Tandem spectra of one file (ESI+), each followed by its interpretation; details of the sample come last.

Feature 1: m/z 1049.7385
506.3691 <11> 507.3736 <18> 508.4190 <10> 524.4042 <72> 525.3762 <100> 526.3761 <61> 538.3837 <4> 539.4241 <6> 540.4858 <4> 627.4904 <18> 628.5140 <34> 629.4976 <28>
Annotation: Composition C52H109N2O14P2+; not identified further. What was isolated is the M+2 isotope of that ion. Retention time: 9.2 min.

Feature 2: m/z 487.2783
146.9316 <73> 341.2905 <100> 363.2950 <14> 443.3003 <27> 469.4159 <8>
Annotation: Ion formula probably C23H45NaO7P+. This scan alone may not settle the call. Retention time: 9.2 min.

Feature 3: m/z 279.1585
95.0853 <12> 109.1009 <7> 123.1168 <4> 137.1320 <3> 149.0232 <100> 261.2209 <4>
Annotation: Tentatively Dibutyl phthalate, CCCCOC(=O)c1ccccc1C(=O)OCCCC or a related isomer (C16H22O4, [M+H]+). Likely class: Benzene and substituted derivatives. Estimated probability 0.51. Retention time: 9.4 min.
Structure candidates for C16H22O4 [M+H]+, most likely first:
0.51 Dibutyl phthalate, CCCCOC(=O)c1ccccc1C(=O)OCCCC
0.07 Diisobutyl phthalate, CC(C)COC(=O)c1ccccc1C(=O)OCC(C)C
0.05 MEHP, CCCCC(CC)COC(=O)c1ccccc1C(=O)O
0.37 not listed
Peak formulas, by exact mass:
149.0232 C8H5O3+
109.1009 C8H13+
95.0853 C7H11+

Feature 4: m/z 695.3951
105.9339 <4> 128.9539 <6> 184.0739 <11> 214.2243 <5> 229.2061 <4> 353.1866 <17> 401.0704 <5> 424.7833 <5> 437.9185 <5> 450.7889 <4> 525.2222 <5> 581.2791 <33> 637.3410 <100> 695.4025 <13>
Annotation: Formula candidates: C32H59N2O14+ (score 0.18, explains 42%). Retention time: 9.4 min.

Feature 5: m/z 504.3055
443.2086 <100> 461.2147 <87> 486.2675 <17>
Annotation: Ion formula probably C23H48NNaO7P+. This scan alone may not settle the call. Much of the strong signal is not assigned to this ion. Retention time: 9.5 min.

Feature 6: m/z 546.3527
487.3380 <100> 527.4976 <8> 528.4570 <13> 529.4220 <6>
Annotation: Tentatively the lipid LPC 18:0 (C26H54NO7P, [M+Na]+). This scan alone may not settle the call. Estimated probability 0.53. Retention time: 9.5 min.

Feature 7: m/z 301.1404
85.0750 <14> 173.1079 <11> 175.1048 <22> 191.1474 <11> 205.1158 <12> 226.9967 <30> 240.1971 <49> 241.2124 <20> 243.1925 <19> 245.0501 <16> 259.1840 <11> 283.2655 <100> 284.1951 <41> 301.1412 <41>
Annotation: Composition C16H22NaO4+; not identified further. This ion alone may not settle the call. Much of the strong signal is not assigned to this ion. Retention time: 9.6 min.

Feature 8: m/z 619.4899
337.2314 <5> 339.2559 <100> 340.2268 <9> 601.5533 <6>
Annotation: Ion formula probably C36H68NaO6+. This scan alone may not settle the call. Retention time: 9.7 min.

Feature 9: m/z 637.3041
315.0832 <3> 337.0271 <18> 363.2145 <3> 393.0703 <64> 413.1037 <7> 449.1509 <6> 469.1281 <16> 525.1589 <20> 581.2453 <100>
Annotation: Ion formula probably C33H51O8P2+. This scan alone may not settle the call. Retention time: 9.7 min.

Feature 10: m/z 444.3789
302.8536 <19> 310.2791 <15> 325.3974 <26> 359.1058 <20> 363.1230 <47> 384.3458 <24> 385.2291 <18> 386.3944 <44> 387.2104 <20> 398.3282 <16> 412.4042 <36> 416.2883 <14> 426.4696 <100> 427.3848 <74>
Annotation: Reads as siloxane background ion. This scan alone may not settle the call. Estimated probability 0.93. Retention time: 9.8 min.

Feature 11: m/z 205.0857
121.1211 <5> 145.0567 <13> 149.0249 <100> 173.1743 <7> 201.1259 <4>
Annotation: Ion formula probably C12H13O3+. Much of the strong signal is not assigned to this ion. Retention time: 9.8 min.

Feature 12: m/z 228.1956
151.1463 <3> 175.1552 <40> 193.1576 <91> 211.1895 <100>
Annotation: Composition C13H26NO2+; not identified further. This scan alone may not settle the call. Retention time: 9.8 min.

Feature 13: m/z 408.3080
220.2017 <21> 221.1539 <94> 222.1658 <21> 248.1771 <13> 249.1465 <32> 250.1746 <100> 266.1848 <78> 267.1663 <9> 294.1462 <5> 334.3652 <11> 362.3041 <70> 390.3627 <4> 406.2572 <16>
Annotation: Ion formula probably C22H43NNaO4+. This ion alone may not settle the call. Retention time: 9.9 min.

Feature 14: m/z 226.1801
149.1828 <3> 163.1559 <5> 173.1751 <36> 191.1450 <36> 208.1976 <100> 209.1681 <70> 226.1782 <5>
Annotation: Composition C13H24NO2+; not identified further. This scan alone may not settle the call. Much of the strong signal is not assigned to this ion. Retention time: 9.9 min.

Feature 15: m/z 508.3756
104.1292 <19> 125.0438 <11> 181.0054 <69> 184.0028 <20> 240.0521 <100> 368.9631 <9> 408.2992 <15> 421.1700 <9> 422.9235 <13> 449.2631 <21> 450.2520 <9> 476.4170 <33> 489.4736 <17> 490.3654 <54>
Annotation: Ion formula probably C26H55NO6P+. Retention time: 10.0 min.

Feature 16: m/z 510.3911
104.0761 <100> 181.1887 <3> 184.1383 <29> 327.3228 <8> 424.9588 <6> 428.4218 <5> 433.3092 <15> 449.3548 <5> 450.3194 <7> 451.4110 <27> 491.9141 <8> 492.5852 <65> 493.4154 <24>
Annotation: Ion formula probably C26H57NO6P+. This scan alone may not settle the call. Retention time: 10.1 min.

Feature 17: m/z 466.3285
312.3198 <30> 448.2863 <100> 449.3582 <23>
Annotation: Composition C23H49NO6P+; not identified further. This scan alone may not settle the call. Much of the strong signal is not assigned to this ion. Retention time: 10.1 min.

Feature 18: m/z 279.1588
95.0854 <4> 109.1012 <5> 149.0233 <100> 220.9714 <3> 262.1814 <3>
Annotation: Likely formula C16H22O4 ([M+H]+, ion C16H23O4+). Likely class: Benzene and substituted derivatives. Estimated probability 0.94. Retention time: 10.1 min.
Structure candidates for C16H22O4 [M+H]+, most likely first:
0.30 Dibutyl phthalate, CCCCOC(=O)c1ccccc1C(=O)OCCCC
0.11 Diisobutyl phthalate, CC(C)COC(=O)c1ccccc1C(=O)OCC(C)C
0.08 MEHP, CCCCC(CC)COC(=O)c1ccccc1C(=O)O
0.05 Octyl hydrogen phthalate, CCCCCCCCOC(=O)c1ccccc1C(=O)O
0.46 not listed
Peak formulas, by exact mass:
149.0233 C8H5O3+
109.1012 C8H13+

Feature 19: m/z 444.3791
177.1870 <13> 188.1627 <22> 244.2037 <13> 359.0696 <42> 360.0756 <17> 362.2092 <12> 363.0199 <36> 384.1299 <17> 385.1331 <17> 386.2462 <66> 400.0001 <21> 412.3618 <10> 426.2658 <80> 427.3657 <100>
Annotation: Reads as siloxane background ion. This scan alone may not settle the call. Estimated probability 0.93. Retention time: 10.2 min.

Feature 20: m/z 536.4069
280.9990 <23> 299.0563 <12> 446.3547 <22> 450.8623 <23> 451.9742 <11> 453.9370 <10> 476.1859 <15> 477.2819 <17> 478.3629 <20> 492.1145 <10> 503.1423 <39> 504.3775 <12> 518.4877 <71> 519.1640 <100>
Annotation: Composition C28H59NO6P+; not identified further. This scan alone may not settle the call. Much of the strong signal is not assigned to this ion. Retention time: 10.3 min.

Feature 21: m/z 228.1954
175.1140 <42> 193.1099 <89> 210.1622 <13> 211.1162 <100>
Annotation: Ion formula probably C13H26NO2+. Much of the strong signal is not assigned to this ion. Retention time: 10.4 min.

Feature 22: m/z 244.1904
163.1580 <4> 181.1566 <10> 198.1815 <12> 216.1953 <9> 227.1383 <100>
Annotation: Ion formula probably C13H26NO3+. This scan alone may not settle the call. Much of the strong signal is not assigned to this ion. Retention time: 10.4 min.

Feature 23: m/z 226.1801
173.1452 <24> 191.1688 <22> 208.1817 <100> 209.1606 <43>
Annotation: Composition C13H24NO2+; not identified further. This scan alone may not settle the call. Much of the strong signal is not assigned to this ion. Retention time: 10.5 min.

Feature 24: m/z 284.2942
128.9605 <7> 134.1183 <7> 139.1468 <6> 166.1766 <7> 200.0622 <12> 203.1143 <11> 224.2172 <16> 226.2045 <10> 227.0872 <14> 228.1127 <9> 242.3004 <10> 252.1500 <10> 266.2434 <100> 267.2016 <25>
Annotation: Ion formula probably C18H38NO+. Retention time: 10.5 min.

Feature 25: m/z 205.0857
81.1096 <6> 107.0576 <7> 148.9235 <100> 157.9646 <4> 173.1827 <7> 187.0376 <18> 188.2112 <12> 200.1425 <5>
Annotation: Ion formula probably C12H13O3+. This scan alone may not settle the call. Much of the strong signal is not assigned to this ion. Retention time: 10.7 min.

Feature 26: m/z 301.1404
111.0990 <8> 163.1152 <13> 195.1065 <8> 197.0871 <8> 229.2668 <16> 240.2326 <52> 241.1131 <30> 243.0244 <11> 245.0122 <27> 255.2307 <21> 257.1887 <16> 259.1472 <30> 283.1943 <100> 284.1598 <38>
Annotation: Ion formula probably C16H22NaO4+. This scan alone may not settle the call. Much of the strong signal is not assigned to this ion. Retention time: 10.7 min.

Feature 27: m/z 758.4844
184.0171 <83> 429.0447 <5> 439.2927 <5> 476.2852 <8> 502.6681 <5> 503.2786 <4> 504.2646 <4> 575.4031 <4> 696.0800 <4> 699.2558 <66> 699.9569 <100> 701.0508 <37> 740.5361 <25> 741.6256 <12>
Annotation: Ion formula probably C44H64N5O6+. This ion alone may not settle the call. Retention time: 10.8 min.

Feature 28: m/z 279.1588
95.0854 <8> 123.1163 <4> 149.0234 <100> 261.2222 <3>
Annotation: Tentatively Dibutyl phthalate, CCCCOC(=O)c1ccccc1C(=O)OCCCC or a related isomer (C16H22O4, [M+H]+). Likely class: Benzene and substituted derivatives. Estimated probability 0.51. Retention time: 11.0 min.
Structure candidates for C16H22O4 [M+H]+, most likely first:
0.51 Dibutyl phthalate, CCCCOC(=O)c1ccccc1C(=O)OCCCC
0.07 Diisobutyl phthalate, CC(C)COC(=O)c1ccccc1C(=O)OCC(C)C
0.05 MEHP, CCCCC(CC)COC(=O)c1ccccc1C(=O)O
0.37 not listed
Peak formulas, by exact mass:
149.0234 C8H5O3+
95.0854 C7H11+

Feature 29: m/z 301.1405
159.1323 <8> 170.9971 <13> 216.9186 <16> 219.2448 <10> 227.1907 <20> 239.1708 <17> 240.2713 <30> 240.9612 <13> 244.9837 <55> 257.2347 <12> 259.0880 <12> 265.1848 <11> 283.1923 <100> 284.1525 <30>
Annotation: Ion formula probably C16H22NaO4+. This scan alone may not settle the call. Much of the strong signal is not assigned to this ion. Retention time: 11.2 min.

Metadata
Mass spectrometer: LTQ Velos ETD
Method: LC-MS/MS lipidomics positive mode
Run type: pooled QC
Project: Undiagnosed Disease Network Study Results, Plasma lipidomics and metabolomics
